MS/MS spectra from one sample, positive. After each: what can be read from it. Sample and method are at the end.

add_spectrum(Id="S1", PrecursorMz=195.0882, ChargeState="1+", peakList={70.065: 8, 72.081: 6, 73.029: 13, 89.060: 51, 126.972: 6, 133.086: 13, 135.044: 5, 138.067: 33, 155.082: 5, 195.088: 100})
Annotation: By mass alone: 138.067 C6H8N3O+, 133.086 C6H13O3+, 89.060 C4H9O2+, 73.029 C3H5O2+, 70.065 C4H8N+. Commonly read as 133.086 (polyethylene glycol unit), 89.060 (polyethylene glycol unit), 70.065 (proline immonium), though other structures fit. Candidate ion formulas, none certain: C8H11N4O2+ (64% of fragment height). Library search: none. RT = 31 s

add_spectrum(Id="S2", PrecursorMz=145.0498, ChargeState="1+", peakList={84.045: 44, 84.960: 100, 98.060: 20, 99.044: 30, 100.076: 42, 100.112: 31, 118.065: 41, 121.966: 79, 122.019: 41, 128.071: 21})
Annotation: Precursor loses CH2O2 to 99.044. Ion formula C6H9O4+; adduct and structure open. Some main peaks are unassigned, so the spectrum may be mixed. RT = 43 s

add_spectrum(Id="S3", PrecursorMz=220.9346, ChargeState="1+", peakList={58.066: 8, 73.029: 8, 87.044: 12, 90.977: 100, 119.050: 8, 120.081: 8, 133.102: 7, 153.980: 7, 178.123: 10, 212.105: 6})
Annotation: No formula scored well. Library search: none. RT = 47 s

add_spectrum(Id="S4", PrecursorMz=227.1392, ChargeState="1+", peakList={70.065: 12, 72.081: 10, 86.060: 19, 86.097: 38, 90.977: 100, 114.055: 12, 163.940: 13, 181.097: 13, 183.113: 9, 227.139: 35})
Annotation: Precursor loses C2H6O to 181.097. C11H19N2O3+; most likely C11H18N2O3 as [M+H]+. No structure assigned. RT = 50 s

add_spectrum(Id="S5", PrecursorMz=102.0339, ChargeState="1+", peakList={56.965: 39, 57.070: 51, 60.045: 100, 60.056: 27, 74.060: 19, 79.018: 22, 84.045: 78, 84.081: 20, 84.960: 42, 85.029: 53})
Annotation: No formula scored well. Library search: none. RT = 51 s

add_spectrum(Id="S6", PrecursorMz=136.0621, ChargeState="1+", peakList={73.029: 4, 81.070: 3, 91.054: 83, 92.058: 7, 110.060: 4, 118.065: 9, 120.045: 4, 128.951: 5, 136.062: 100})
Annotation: Tentative composition C5H6N5+. RT = 53 s

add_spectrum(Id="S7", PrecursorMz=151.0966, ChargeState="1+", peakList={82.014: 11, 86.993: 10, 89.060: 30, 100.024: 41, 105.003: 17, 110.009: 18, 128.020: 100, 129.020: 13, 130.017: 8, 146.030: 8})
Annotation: Ion formula C6H15O4+; adduct and structure open. Some main peaks are unassigned, so the spectrum may be mixed. RT = 55 s

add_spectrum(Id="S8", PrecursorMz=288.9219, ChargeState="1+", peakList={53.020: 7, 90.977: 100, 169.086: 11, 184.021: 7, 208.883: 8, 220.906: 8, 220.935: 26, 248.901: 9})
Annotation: Likely inorganic or metal-containing ion. RT = 59 s

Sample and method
Sample: blank or medium control
